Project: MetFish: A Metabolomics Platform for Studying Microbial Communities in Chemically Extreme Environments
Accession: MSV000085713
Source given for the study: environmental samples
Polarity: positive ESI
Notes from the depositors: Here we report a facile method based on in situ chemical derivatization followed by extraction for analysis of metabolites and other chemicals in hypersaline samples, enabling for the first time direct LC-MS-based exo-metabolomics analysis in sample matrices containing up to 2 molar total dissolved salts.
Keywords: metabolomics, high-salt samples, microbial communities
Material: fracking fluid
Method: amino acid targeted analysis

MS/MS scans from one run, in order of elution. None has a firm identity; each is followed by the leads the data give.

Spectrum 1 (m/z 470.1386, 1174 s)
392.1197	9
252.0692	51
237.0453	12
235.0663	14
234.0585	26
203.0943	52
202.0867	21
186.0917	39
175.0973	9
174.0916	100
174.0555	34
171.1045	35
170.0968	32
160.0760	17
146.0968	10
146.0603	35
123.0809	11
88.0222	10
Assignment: Tentative formulas, best first: C23H24N3O6S+ 0.53. The first would be C23H23N3O6S as [M+H]+. Under C23H24N3O6S+: fragments: 392.1197 C19H22NO6S+, 234.0585 C12H12NO2S+, 202.0867 C12H12NO2+, 186.0917 C12H12NO+, 174.0555 C10H8NO2+, 160.0760 C10H10NO+, 146.0968 C10H12N+, 146.0603 C9H8NO+, 123.0809 C8H11O+, 88.0222 C3H6NS+. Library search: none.

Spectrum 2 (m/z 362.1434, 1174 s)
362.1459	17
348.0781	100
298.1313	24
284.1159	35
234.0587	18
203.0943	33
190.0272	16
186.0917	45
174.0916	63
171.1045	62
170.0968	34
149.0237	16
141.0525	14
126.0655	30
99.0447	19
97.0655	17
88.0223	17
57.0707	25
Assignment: Fragments with one fitting formula: 99.0447 C5H7O2+, 97.0655 C6H9O+, 57.0707 C4H9+. Formula: undetermined. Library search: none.

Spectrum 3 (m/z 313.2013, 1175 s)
279.1956	35
220.1781	28
219.1747	100	C15H23O+ (loss of C2H6O4)
195.1384	37	C12H19O2+
175.1486	29	C13H19+
159.1172	23	C12H15+
137.0965	24	C9H13O+
123.0809	47	C8H11O+
121.1016	37	C9H13+
119.0860	22	C9H11+
113.0602	19	C6H9O2+
109.1017	28	C8H13+
107.0861	18	C8H11+
101.0603	20	C5H9O2+
99.0446	24	C5H7O2+
97.0654	36	C6H9O+
95.0862	39	C7H11+
57.0707	41	C4H9+
Assignment: Ion formula probably C17H29O5+.
Chance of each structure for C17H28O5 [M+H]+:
- Methynolide, CCC1OC(=O)C(C)C(O)C(C)CC(C)C(=O)C=CC1(C)O (0.13)
- Neomethynolide, CC1CC(C)C(O)C(C)C(=O)OC(C(C)O)C(C)C=CC1=O (0.06)
- Dihydrobotrydial, CC(=O)OC1CC(C)C2C(O)OCC3(C)CC(C)(C)C1C23O (0.04)
- not listed (0.77)
